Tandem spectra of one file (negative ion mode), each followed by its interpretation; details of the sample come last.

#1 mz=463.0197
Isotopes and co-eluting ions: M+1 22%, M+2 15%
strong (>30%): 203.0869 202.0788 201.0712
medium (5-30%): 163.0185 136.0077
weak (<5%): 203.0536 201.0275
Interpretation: Ranked ion formulas (unconfirmed): C17H11N4O10S- (score 0.45, explains 100%). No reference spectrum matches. RT = 1.7 min CE 40.

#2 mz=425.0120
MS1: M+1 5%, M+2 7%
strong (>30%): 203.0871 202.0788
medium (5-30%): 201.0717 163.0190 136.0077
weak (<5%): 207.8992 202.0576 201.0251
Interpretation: Ranked ion formulas (unconfirmed): C16H13N2O8S2- (score 0.09, explains 77%). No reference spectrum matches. RT = 1.7 min CE 40.

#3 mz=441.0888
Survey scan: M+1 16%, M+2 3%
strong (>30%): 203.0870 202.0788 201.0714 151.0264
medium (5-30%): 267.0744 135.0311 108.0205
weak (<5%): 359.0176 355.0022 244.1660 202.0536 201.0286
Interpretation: Ranked ion formulas (unconfirmed): C16H17N4O11- (score 0.15, explains 87%). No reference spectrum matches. RT = 1.8 min CE 40.

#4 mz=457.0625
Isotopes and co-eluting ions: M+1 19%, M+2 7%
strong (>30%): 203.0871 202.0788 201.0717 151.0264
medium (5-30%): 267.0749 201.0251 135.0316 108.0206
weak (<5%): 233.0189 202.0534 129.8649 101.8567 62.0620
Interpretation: Formula: undetermined. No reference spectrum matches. RT = 1.8 min CE 40.

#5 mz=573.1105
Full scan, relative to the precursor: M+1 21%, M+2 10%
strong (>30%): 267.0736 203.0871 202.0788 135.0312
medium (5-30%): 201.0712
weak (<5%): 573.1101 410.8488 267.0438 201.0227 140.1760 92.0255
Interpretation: Ranked ion formulas (unconfirmed): C24H21N4O13- (score 0.08, explains 91%). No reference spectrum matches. RT = 1.8 min CE 40.

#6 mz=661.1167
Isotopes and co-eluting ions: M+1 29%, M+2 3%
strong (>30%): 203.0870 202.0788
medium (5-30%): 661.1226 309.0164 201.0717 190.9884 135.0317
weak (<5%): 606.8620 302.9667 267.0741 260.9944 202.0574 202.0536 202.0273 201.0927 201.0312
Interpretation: Ranked ion formulas (unconfirmed): C20H31N4O17P2- (score 0.24, explains 97%). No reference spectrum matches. RT = 1.8 min CE 40.

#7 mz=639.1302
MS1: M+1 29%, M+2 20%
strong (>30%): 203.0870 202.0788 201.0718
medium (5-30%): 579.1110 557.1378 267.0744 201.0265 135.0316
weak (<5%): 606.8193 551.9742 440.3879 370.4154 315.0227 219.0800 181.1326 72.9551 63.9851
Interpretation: Precursor loses C2H4O2 to 579.1110. Formula: undetermined. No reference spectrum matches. RT = 1.9 min CE 40.

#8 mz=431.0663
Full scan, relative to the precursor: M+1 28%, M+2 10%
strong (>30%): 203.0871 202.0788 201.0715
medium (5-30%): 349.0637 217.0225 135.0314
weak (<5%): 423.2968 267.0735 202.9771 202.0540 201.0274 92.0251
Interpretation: Ranked ion formulas (unconfirmed): C18H15N4O7S- (score 0.71, explains 90%). The first would be C18H16N4O7S as [M-H]-. Under C18H15N4O7S-: peaks explained: 201.0274 C5H5N4O5-, 135.0314 C5H3N4O-. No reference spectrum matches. RT = 1.9 min CE 40.

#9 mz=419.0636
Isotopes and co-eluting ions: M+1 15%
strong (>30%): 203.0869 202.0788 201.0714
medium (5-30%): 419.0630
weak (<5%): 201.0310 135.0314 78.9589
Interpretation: Probably not a sample metabolite as such: copper adduct ion, CuC16H22NO8-. RT = 1.9 min CE 40.

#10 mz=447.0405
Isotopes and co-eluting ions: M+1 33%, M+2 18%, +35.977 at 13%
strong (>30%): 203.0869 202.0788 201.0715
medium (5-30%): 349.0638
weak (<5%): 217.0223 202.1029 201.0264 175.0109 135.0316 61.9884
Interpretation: Formula: undetermined. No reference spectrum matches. RT = 1.9 min CE 40.

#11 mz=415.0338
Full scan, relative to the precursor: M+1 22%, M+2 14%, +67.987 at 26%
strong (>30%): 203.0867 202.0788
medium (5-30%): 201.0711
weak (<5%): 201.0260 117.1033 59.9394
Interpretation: Ranked ion formulas (unconfirmed): C16H15O11S- (score 0.62, explains 83%). The first would be C16H16O11S as [M-H]-. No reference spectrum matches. RT = 1.9 min CE 40.

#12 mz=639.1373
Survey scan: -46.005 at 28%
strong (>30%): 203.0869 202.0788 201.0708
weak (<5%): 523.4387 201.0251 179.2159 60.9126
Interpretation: Ranked ion formulas (unconfirmed): C17H36O23P- (score 0.12, explains 85%). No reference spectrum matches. RT = 1.9 min CE 40.

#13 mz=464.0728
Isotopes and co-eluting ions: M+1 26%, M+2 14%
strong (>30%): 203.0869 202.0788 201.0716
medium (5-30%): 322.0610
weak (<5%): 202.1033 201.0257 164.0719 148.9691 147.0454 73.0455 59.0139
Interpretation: Probably not a sample metabolite as such: copper adduct ion, CuC16H26O10Na-. RT = 1.9 min CE 40.

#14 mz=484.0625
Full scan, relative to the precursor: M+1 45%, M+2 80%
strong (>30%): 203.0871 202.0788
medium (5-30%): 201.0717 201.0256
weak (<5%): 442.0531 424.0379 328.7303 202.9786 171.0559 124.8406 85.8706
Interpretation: Formula: undetermined. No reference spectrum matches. RT = 1.9 min CE 40.

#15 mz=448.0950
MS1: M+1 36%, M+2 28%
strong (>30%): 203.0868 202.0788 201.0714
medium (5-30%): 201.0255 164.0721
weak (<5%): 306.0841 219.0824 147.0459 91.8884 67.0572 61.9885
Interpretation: Ranked ion formulas (unconfirmed): C17H23ClN3O7S- (score 0.08, explains 94%). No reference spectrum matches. RT = 2.0 min CE 40.

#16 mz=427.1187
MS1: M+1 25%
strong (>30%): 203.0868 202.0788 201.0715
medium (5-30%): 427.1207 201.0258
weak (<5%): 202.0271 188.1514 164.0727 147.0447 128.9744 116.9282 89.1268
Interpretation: Formula: undetermined. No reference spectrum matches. RT = 2.0 min CE 40.

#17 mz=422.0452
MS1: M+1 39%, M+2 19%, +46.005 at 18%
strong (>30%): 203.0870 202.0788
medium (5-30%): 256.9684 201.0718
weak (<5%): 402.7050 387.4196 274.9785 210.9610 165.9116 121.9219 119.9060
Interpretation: Formula: undetermined. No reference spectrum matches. RT = 2.0 min CE 40.

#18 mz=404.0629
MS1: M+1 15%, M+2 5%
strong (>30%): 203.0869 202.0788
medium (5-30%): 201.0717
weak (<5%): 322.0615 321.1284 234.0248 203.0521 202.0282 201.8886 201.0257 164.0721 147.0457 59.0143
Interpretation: Probably not a sample metabolite as such: copper adduct ion, CuC12H23NO10-. RT = 2.0 min CE 40.

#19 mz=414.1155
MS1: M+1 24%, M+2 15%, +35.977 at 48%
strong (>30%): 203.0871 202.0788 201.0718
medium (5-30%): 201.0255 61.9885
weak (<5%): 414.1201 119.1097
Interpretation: Ranked ion formulas (unconfirmed): C14H25NO11P- (score 0.36, explains 96%). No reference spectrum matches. RT = 2.0 min CE 40.

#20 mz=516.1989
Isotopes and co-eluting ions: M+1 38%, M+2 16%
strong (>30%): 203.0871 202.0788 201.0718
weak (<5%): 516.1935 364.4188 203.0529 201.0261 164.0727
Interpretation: Formula: undetermined. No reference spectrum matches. RT = 2.0 min CE 40.

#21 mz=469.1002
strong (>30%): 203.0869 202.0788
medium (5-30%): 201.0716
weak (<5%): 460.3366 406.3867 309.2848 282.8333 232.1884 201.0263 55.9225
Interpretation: Ranked ion formulas (unconfirmed): C22H21N4O4S2- (score 0.16, explains 77%). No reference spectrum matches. RT = 2.0 min CE 40.

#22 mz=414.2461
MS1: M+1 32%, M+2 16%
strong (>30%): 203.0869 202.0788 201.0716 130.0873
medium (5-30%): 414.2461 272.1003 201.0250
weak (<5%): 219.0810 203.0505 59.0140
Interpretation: Ranked ion formulas (unconfirmed): C25H36NO2S- (score 0.21, explains 94%). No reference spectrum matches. RT = 2.1 min CE 40.

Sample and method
Mass spectrometer: Thermo Orbitrap Exploris 120
Sample metadata: run type: pooled QC; chromatography: HILIC; Premier ZHILIC column (2.1 × 100 mm, 1.7 μm); material: Colon
Data set: In Vivo Metabolic Flux Analysis of Glycolysis and the Pentose Phosphate Pathway Using U-¹³C-Glucose Stable Isotope Tracing
Accession: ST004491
